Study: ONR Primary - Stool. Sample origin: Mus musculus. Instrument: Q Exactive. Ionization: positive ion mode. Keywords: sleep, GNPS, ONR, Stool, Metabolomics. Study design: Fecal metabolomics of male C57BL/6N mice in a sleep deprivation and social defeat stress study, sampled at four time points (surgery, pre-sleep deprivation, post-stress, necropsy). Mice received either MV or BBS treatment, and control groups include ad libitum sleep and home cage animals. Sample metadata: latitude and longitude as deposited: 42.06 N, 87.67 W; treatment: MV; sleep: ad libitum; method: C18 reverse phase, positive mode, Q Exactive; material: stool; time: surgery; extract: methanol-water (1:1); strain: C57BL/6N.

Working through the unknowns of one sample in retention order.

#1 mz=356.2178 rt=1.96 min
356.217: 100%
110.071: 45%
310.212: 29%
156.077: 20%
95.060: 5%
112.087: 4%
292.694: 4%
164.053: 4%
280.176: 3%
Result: Ion formula probably C17H30N3O5+. Class: Carboxylic acids and derivatives. This scan alone may not settle the call. (p = 0.88).
Annotated peaks: m/z 356.217 C17H30N3O5+ precursor; m/z 310.212 C16H28N3O3+; m/z 156.077 C6H10N3O2+; m/z 112.087 C5H10N3+; m/z 110.071 C5H8N3+; m/z 95.060 C5H7N2+

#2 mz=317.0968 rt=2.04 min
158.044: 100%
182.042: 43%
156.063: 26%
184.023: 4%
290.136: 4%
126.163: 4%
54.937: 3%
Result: Ion C11H14N6NaO4+, likely [M+Na]+ of C11H14N6O4; structure open. (p = 0.83).
Annotated peaks: m/z 182.042 C6H9NNaO4+; m/z 156.063 C5H11NNaO3+

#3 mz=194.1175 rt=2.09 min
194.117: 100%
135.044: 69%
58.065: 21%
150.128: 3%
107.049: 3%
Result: Ion C11H16NO2+, likely [M]+ of C11H16NO2; structure open. (p = 0.88).
Possible structures for C11H16NO2 [M]+ (probability): (4-carboxyphenyl)methyl-trimethylazanium, C[N+](C)(C)Cc1ccc(C(=O)O)cc1 0.50; (3-carboxyphenyl)methyl-trimethylazanium, C[N+](C)(C)Cc1cccc(C(=O)O)c1 0.06; not listed 0.44
Annotated peaks: m/z 194.117 C11H16NO2+ precursor; m/z 150.128 C10H16N+; m/z 135.044 C8H7O2+; m/z 107.049 C7H7O+; m/z 58.065 C3H8N+

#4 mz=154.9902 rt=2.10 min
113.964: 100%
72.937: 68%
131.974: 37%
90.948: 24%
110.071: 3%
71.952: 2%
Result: Likely inorganic or metal-containing ion. (p = 0.80)

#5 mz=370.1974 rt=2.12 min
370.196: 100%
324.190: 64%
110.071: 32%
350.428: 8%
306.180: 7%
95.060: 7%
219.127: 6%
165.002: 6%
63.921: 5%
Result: Ion C17H28N3O6+, likely [M+H]+ of C17H27N3O6; structure open. Class: Carboxylic acids and derivatives. (p = 0.85).
Possible structures for C17H27N3O6 [M+H]+ (probability): O=C(O)CCCCCCCCC(O)C(=O)NC(Cc1cnc[nH]1)C(=O)O (in silico) 0.09; O=C(O)CCCCCCCC(O)CC(=O)NC(Cc1cnc[nH]1)C(=O)O (in silico) 0.05; not listed 0.86
Annotated peaks: m/z 370.196 C17H28N3O6+ precursor; m/z 324.190 C16H26N3O4+; m/z 306.180 C16H24N3O3+; m/z 110.071 C5H8N3+; m/z 95.060 C5H7N2+

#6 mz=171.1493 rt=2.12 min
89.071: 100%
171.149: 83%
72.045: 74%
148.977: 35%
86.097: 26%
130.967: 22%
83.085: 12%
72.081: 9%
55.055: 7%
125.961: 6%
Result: Tentatively 3-Cyclohexyl-1,1-dimethylurea, CN(C)C(=O)NC1CCCCC1 (C9H18N2O, [M+H]+). (p = 0.57).
Possible structures for C9H18N2O [M+H]+ (probability): 3-Cyclohexyl-1,1-dimethylurea, CN(C)C(=O)NC1CCCCC1 0.57; not listed 0.43
Annotated peaks: m/z 171.149 C9H19N2O+ precursor; m/z 89.071 C3H9N2O+; m/z 86.097 C5H12N+; m/z 83.085 C6H11+; m/z 72.081 C4H10N+; m/z 72.045 C3H6NO+; m/z 55.055 C4H7+

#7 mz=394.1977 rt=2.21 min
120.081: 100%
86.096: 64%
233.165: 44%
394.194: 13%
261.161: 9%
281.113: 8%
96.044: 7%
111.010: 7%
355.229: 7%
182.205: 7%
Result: [M+H]+ of C19H27N3O6; a weak lead is Ile-Phe-Asp, CCC(C)C(N)C(=O)NC(Cc1ccccc1)C(=O)NC(CC(=O)O)C(=O)O or something close to it. Class: Carboxylic acids and derivatives. (p = 0.50).
Possible structures for C19H27N3O6 [M+H]+ (probability): Ile-Phe-Asp, CCC(C)C(N)C(=O)NC(Cc1ccccc1)C(=O)NC(CC(=O)O)C(=O)O 0.50; Leu-Phe-Asp, CC(C)CC(N)C(=O)NC(Cc1ccccc1)C(=O)NC(CC(=O)O)C(=O)O 0.09; not listed 0.41
Annotated peaks: m/z 394.194 C19H28N3O6+ precursor; m/z 281.113 C13H17N2O5+; m/z 261.161 C15H21N2O2+; m/z 233.165 C14H21N2O+; m/z 120.081 C8H10N+; m/z 96.044 C5H6NO+; m/z 86.096 C5H12N+

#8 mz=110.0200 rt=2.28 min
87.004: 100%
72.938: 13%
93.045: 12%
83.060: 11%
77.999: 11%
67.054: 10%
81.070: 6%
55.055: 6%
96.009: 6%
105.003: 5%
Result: Probably not a sample metabolite as such: magnesium adduct ion, MgC2H4N3O+. This scan alone may not settle the call. (p = 0.90)

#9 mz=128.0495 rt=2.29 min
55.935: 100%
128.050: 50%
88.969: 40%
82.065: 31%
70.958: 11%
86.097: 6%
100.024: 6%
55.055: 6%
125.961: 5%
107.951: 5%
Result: Ion formula probably C9H6N+. This ion alone may not settle the call. Much of the strong signal is not assigned to this ion.

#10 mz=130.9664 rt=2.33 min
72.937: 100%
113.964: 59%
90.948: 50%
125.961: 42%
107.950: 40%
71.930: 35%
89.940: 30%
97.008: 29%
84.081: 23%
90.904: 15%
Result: Likely inorganic or metal-containing ion. (p = 0.80)

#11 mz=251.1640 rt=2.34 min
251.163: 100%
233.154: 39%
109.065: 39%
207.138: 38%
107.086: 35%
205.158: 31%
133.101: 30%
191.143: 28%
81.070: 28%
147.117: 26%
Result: Losses from the precursor: H2O to 233.154, CH2O2 to 205.158, C2H4O2 to 191.143. By mass alone: 147.117 C11H15+, 133.101 C10H13+, 107.086 C8H11+, 81.070 C6H9+. Formula: undetermined. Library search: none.

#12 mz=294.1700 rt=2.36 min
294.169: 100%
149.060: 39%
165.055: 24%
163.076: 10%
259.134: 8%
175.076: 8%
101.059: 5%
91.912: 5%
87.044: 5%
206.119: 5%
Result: Ion formula probably C16H24NO4+. (p = 0.65).
Annotated peaks: m/z 294.169 C16H24NO4+ precursor; m/z 175.076 C11H11O2+; m/z 165.055 C9H9O3+; m/z 163.076 C10H11O2+; m/z 149.060 C9H9O2+; m/z 101.059 C5H9O2+; m/z 87.044 C4H7O2+

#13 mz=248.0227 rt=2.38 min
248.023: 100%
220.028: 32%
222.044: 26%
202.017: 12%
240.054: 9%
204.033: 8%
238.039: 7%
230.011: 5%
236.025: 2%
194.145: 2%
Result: Probably not a sample metabolite as such: calcium adduct ion, CaC10H10NO4+. (p = 0.82)

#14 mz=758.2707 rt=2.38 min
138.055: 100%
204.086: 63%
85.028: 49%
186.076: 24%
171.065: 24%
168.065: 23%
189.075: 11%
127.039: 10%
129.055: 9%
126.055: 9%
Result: [M+H-H2O]+ of C30H49NO22; a weak lead is CC(=O)NC1C(OC2C(CO)OC(O)C(O)C2OC2OC(C)C(O)C(O)C2OC(C)=O)OC(CO)C(O)C1OC1OC(CO)C(OC(C)=O)C(O)C1O or something close to it. Class: Organooxygen compounds. (p = 0.52).
Annotated peaks: m/z 204.086 C8H14NO5+; m/z 189.075 C8H13O5+; m/z 186.076 C8H12NO4+; m/z 171.065 C8H11O4+; m/z 168.065 C8H10NO3+; m/z 138.055 C7H8NO2+; m/z 129.055 C6H9O3+; m/z 127.039 C6H7O3+; m/z 126.055 C6H8NO2+; m/z 85.028 C4H5O2+

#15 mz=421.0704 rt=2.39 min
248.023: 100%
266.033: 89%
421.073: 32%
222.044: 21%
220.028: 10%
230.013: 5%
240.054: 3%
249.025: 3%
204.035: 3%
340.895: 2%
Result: Ranked ion formulas (unconfirmed): C18H17N2O8S+, score 0.24. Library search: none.

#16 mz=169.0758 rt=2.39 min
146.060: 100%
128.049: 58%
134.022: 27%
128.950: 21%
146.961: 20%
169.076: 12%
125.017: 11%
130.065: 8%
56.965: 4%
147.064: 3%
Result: Probably not a sample metabolite as such: calcium adduct ion, CaC5H13N4+. (p = 0.74)

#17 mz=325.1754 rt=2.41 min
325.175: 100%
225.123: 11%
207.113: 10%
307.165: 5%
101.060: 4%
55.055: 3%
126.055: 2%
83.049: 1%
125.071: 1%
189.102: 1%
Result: Ion C16H25N2O5+, likely [M+H]+ of C16H24N2O5; structure open. This scan alone may not settle the call. (p = 0.73).
Annotated peaks: m/z 325.175 C16H25N2O5+ precursor; m/z 307.165 C16H23N2O4+; m/z 225.123 C11H17N2O3+; m/z 207.113 C11H15N2O2+; m/z 189.102 C11H13N2O+; m/z 126.055 C6H8NO2+; m/z 125.071 C6H9N2O+; m/z 101.060 C5H9O2+; m/z 83.049 C5H7O+; m/z 55.055 C4H7+

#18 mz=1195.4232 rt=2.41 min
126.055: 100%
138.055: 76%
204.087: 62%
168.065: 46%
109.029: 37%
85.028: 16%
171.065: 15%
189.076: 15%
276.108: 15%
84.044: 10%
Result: By mass alone: 168.065 C8H10NO3+, 109.029 C6H5O2+, 85.028 C4H5O2+, 84.044 C4H6NO+. Formula: undetermined. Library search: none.

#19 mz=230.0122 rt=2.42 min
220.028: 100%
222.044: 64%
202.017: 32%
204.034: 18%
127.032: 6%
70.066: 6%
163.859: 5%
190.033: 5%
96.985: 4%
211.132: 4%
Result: Losses from the precursor: CO to 202.017. Formula: undetermined. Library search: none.

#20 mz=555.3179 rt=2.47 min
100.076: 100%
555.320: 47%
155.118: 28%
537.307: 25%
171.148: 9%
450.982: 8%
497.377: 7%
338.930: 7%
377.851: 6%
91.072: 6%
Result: Ion formula probably C30H43N4O6+. This scan alone may not settle the call. (p = 0.69).
Annotated peaks: m/z 555.320 C30H43N4O6+ precursor; m/z 537.307 C30H41N4O5+; m/z 171.148 C9H19N2O+; m/z 155.118 C8H15N2O+; m/z 100.076 C5H10NO+

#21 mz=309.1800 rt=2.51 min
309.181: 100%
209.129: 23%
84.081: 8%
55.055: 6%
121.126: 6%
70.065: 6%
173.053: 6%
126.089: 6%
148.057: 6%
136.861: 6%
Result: Ion C16H25N2O4+, likely [M+H]+ of C16H24N2O4; structure open. (p = 0.74).
Annotated peaks: m/z 309.181 C16H25N2O4+ precursor; m/z 209.129 C11H17N2O2+; m/z 84.081 C5H10N+; m/z 70.065 C4H8N+; m/z 55.055 C4H7+

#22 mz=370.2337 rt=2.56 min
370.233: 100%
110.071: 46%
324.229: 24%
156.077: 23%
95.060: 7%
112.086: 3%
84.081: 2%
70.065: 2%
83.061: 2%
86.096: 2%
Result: Ion formula probably C18H32N3O5+. Class: Carboxylic acids and derivatives. (p = 0.84).
Annotated peaks: m/z 370.233 C18H32N3O5+ precursor; m/z 324.229 C17H30N3O3+; m/z 156.077 C6H10N3O2+; m/z 112.086 C5H10N3+; m/z 110.071 C5H8N3+; m/z 95.060 C5H7N2+; m/z 86.096 C5H12N+; m/z 84.081 C5H10N+; m/z 83.061 C4H7N2+; m/z 70.065 C4H8N+

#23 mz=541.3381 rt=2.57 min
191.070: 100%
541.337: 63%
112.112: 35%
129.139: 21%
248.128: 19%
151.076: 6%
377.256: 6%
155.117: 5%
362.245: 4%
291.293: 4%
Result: Ion C30H45N4O5+, likely [M+H]+ of C30H44N4O5; structure open. (p = 0.88).
Annotated peaks: m/z 541.337 C30H45N4O5+ precursor; m/z 248.128 C14H18NO3+; m/z 191.070 C11H11O3+; m/z 155.117 C8H15N2O+; m/z 151.076 C9H11O2+; m/z 129.139 C7H17N2+; m/z 112.112 C7H14N+

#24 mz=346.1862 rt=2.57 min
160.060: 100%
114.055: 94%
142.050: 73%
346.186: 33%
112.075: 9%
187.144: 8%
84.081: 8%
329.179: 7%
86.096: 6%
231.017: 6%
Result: By mass alone: 142.050 C6H8NO3+, 114.055 C5H8NO2+, 86.096 C5H12N+, 84.081 C5H10N+. Formula: undetermined. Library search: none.

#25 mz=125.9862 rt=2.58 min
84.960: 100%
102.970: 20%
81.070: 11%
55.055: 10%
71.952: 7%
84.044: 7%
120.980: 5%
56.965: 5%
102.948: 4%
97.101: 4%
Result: Probably not a sample metabolite as such: calcium adduct ion, CaC3H4NO2+. (p = 0.65)

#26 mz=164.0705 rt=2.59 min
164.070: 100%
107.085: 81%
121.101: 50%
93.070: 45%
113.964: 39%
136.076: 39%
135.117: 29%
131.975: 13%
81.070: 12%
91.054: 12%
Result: Ion formula C9H10NO2+; adduct and structure open.

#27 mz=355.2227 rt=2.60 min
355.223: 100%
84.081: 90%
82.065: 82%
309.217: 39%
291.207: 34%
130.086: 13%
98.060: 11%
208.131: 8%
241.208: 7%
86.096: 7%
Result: Ion formula probably C18H31N2O5+. This scan alone may not settle the call. (p = 0.82).
Annotated peaks: m/z 355.223 C18H31N2O5+ precursor; m/z 309.217 C17H29N2O3+; m/z 291.207 C17H27N2O2+; m/z 130.086 C6H12NO2+; m/z 98.060 C5H8NO+; m/z 86.096 C5H12N+; m/z 84.081 C5H10N+; m/z 82.065 C5H8N+

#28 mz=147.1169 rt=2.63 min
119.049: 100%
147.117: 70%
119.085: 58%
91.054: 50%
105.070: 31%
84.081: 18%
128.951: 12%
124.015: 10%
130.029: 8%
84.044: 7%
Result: Losses from the precursor: C2H4 to 119.085, C3H6 to 105.070, C4H8 to 91.054. By mass alone: 119.085 C9H11+, 105.070 C8H9+, 91.054 C7H7+. Commonly read as 91.054 (benzyl or tropylium), though other structures fit. Formula: undetermined. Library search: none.

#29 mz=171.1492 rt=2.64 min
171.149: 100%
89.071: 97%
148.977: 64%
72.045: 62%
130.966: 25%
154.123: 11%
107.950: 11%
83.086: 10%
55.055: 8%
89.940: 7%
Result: Tentatively 3-Cyclohexyl-1,1-dimethylurea, CN(C)C(=O)NC1CCCCC1 (C9H18N2O, [M+H]+). (p = 0.59).
Possible structures for C9H18N2O [M+H]+ (probability): 3-Cyclohexyl-1,1-dimethylurea, CN(C)C(=O)NC1CCCCC1 0.59; not listed 0.41
Annotated peaks: m/z 171.149 C9H19N2O+ precursor; m/z 154.123 C9H16NO+; m/z 89.071 C3H9N2O+; m/z 83.086 C6H11+; m/z 72.045 C3H6NO+; m/z 55.055 C4H7+

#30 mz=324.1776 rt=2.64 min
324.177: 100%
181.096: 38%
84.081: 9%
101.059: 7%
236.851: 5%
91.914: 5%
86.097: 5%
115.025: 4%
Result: Ion formula probably C15H27NNaO5+. This scan alone may not settle the call.

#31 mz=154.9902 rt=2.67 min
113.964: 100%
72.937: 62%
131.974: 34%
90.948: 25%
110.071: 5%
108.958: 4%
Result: Likely inorganic or metal-containing ion. (p = 0.80)

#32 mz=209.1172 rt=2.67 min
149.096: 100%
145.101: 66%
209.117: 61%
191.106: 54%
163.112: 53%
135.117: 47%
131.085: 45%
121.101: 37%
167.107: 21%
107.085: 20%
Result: [M+H-H2O]+ of C12H18O4; a weak lead is 12-hydroxyjasmonic acid, O=C(O)CC1CCC(=O)C1CC=CCCO or something close to it. (p = 0.63).
Possible structures for C12H18O4 [M+H-H2O]+ (probability): 12-hydroxyjasmonic acid, O=C(O)CC1CCC(=O)C1CC=CCCO 0.22; 4'-hydroxyjasmonic acid, CC(O)C=CCC1C(=O)CCC1CC(=O)O 0.06; not listed 0.72
Annotated peaks: m/z 209.117 C12H17O3+ precursor; m/z 191.106 C12H15O2+; m/z 167.107 C10H15O2+; m/z 163.112 C11H15O+; m/z 149.096 C10H13O+; m/z 145.101 C11H13+; m/z 135.117 C10H15+; m/z 131.085 C10H11+; m/z 121.101 C9H13+; m/z 107.085 C8H11+

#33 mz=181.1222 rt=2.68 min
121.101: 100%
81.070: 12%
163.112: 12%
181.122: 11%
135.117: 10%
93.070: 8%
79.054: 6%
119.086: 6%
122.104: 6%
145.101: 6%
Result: Ion C11H17O2+, likely [M+H]+ of C11H16O2; structure open. (p = 0.89).
Annotated peaks: m/z 181.122 C11H17O2+ precursor; m/z 163.112 C11H15O+; m/z 145.101 C11H13+; m/z 135.117 C10H15+; m/z 121.101 C9H13+; m/z 119.086 C9H11+; m/z 93.070 C7H9+; m/z 81.070 C6H9+; m/z 79.054 C6H7+

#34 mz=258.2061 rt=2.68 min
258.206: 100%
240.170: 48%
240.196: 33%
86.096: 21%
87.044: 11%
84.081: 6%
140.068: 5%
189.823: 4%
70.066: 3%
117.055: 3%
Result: Ion formula probably C14H28NO3+. (p = 0.63).
Possible structures for C14H27NO3 [M+H]+ (probability): CCCCCC(O)C=CCNC(C(=O)O)C(C)C 0.07; CCCCCC=CCCCNC(C(=O)O)C(C)O 0.04; not listed 0.89
Annotated peaks: m/z 258.206 C14H28NO3+ precursor; m/z 240.196 C14H26NO2+; m/z 117.055 C5H9O3+; m/z 87.044 C4H7O2+; m/z 86.096 C5H12N+; m/z 84.081 C5H10N+; m/z 70.066 C4H8N+
